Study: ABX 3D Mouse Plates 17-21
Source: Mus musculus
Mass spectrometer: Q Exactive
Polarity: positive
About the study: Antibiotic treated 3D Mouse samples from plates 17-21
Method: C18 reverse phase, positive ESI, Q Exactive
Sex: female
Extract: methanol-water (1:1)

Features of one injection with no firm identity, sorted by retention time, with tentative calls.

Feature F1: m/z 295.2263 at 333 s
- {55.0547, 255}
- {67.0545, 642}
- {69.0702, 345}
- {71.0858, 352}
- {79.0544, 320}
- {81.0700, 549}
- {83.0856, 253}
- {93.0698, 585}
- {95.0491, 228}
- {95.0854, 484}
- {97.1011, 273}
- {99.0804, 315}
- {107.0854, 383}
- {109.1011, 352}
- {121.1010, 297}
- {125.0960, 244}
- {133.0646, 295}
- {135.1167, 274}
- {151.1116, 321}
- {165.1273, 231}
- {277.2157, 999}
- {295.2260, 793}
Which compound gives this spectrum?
Likely formula C18H30O3 ([M+H]+, ion C18H31O3+).

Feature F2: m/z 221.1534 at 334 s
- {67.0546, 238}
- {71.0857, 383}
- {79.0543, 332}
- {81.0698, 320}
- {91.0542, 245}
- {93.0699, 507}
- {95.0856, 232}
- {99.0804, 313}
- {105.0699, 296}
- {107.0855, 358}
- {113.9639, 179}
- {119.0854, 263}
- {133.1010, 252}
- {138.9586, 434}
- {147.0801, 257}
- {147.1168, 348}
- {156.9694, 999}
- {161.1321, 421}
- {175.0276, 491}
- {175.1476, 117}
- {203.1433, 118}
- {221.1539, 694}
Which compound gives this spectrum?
The ion is C14H21O2+.

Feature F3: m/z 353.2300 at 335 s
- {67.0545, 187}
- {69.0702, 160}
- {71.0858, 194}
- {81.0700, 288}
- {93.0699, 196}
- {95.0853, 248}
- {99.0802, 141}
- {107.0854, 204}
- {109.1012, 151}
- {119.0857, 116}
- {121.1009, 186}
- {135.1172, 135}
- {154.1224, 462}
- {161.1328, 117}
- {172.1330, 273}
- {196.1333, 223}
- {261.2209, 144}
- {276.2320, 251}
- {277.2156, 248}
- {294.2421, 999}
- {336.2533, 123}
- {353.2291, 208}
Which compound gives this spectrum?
The ion is C18H34NaO5+.

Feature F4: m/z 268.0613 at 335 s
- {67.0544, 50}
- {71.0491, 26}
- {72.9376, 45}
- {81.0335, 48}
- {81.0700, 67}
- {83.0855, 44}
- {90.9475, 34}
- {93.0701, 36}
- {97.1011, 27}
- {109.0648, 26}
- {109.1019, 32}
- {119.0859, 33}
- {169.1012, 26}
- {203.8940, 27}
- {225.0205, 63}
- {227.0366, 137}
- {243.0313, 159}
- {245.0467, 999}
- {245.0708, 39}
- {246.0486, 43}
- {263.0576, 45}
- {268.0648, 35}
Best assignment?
Reads as iron adduct ion (FeC11H18NO3+).

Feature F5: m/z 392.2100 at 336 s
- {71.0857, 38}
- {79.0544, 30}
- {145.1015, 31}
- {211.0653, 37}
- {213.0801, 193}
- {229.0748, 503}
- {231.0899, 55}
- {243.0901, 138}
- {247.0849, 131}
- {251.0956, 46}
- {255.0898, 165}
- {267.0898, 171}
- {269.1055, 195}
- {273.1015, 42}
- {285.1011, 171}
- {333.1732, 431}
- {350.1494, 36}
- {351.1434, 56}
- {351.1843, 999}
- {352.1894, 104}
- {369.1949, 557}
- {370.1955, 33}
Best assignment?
Reads as iron adduct ion (FeC18H37N2O2Na+).

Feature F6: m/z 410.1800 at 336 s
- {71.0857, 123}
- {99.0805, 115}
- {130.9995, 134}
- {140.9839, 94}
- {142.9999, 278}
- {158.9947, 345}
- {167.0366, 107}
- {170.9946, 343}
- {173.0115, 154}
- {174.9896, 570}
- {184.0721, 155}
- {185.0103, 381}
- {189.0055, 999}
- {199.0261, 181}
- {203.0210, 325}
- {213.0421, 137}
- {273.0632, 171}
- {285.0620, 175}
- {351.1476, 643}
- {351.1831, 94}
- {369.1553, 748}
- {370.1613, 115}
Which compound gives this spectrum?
Low-mass fragments fit 99.0805 C6H11O+, 71.0857 C5H11+.

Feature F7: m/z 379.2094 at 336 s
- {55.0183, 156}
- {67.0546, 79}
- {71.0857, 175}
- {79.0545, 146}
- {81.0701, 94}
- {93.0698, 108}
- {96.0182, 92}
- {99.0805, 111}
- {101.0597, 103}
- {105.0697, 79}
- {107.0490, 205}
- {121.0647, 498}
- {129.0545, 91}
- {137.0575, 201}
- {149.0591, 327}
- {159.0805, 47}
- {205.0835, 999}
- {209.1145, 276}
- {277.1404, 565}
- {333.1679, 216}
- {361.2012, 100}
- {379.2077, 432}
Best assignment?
Likely formula C19H32O6 ([M+Na]+, ion C19H32NaO6+). A better scan would help confirm this.

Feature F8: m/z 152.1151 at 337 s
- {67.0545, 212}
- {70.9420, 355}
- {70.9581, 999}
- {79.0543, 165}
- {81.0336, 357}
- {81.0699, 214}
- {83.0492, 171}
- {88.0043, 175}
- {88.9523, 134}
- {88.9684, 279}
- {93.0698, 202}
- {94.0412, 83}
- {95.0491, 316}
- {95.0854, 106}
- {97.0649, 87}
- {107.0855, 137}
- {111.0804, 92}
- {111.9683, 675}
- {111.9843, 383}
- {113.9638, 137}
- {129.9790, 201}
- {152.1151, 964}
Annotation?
Tentative composition C10H15O+. The selected precursor is its M+1 isotope peak.

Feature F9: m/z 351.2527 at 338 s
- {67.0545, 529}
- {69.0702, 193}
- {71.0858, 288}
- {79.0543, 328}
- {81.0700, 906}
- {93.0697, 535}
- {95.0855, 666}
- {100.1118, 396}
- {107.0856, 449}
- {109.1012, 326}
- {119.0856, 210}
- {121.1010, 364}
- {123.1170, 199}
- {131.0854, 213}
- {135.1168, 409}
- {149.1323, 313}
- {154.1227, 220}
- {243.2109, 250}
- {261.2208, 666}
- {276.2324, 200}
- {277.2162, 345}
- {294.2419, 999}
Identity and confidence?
The ion is C21H35O4+.

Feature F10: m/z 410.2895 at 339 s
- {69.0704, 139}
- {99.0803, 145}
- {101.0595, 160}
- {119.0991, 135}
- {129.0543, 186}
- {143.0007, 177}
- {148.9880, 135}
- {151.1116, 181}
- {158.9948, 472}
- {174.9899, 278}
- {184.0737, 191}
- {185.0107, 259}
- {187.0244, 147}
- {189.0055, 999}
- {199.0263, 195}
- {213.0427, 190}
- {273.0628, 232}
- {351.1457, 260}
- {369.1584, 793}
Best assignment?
Tentative composition C23H40NO5+. A better scan would help confirm this.

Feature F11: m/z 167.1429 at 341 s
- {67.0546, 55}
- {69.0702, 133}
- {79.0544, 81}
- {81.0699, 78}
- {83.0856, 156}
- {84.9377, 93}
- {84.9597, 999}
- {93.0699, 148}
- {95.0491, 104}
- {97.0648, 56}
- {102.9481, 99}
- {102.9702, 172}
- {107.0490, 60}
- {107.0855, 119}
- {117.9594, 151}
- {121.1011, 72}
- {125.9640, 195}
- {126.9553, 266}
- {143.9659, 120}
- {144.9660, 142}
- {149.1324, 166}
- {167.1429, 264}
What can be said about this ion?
The ion is C11H19O+. Much of the strong signal is not assigned to this ion.

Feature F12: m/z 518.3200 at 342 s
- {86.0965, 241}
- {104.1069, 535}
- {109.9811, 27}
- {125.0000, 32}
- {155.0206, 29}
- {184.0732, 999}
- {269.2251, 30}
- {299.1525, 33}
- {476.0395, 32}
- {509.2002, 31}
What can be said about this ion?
Formula candidates: C24H50NNaO7P+ 0.50. If right, neutral C24H50NO7P, [M+Na]+. Low-mass fragments fit 104.1069 C5H14NO+, 86.0965 C5H12N+. Possible markers: 104.1069 (choline).

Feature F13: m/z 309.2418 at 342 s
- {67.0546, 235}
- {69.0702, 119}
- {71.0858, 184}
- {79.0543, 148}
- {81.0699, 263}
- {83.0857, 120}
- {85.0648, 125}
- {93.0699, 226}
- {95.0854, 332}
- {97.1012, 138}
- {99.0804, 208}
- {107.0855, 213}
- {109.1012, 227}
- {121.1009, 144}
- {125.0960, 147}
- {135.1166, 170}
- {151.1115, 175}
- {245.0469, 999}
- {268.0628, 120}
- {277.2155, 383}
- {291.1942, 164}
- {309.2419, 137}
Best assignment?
Tentative composition C19H33O3+.

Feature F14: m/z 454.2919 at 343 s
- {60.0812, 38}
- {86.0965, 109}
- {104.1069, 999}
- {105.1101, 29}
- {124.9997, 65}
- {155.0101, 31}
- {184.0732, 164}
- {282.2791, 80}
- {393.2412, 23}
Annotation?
Likely formula C21H44NO7P ([M+H]+, ion C21H45NO7P+).

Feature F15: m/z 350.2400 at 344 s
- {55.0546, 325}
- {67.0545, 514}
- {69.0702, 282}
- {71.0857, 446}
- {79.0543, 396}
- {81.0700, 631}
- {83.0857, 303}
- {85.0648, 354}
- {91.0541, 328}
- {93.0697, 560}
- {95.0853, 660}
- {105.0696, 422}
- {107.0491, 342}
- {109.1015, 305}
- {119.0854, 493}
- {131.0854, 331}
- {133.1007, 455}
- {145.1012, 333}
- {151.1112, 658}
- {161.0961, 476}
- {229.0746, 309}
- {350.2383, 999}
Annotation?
Tentative composition C21H33O4+. The selected precursor is its M+1 isotope peak.

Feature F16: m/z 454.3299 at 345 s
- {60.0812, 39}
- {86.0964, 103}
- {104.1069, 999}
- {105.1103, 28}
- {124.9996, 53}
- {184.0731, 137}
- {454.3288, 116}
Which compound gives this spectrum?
Likely the lipid LPC O-14:0 (C22H48NO6P, [M+H]+).

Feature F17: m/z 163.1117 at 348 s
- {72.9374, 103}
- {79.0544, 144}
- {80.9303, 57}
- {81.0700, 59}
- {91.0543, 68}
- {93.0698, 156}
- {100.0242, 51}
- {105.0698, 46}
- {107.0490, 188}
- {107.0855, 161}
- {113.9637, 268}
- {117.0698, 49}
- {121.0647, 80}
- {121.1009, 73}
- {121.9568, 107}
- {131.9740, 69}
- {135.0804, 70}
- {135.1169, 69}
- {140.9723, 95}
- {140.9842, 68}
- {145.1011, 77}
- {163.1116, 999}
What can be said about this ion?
The ion is C11H15O+.

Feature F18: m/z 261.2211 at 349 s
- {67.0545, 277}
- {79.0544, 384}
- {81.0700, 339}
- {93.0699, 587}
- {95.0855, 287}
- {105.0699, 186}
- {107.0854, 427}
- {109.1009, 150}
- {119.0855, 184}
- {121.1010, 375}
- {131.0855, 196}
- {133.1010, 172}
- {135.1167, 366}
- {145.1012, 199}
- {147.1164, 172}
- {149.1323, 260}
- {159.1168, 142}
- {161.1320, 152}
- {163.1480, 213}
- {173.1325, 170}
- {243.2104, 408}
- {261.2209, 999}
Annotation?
Tentatively the lipid FA 18:3 (C18H30O2, [M+H-H2O]+).

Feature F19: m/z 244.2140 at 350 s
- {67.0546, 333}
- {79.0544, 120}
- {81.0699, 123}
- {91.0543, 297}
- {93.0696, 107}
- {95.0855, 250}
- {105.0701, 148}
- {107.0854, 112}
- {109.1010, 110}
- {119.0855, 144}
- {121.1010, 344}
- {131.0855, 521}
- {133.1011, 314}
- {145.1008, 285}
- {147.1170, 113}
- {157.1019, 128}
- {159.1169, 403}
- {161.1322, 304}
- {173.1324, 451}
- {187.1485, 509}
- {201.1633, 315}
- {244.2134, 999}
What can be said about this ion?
Tentative composition C18H27+. The selected precursor is its M+1 isotope peak.

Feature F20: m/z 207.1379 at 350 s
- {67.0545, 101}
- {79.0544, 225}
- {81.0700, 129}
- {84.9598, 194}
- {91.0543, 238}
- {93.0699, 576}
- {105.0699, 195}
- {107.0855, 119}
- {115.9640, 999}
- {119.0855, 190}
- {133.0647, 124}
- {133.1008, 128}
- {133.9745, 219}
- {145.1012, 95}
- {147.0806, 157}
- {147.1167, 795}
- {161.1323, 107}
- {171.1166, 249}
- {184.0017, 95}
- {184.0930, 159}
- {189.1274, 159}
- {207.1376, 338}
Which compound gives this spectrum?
Tentative composition C13H19O2+.

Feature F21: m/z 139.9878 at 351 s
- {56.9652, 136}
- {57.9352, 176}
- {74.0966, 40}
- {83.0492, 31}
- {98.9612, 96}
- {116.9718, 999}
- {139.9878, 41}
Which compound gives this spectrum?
Reads as inorganic or metal-containing ion.

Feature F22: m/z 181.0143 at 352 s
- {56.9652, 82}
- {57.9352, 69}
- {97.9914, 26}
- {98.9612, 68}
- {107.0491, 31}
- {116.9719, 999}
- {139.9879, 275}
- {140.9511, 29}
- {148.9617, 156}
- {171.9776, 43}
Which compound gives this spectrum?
Reads as inorganic or metal-containing ion.
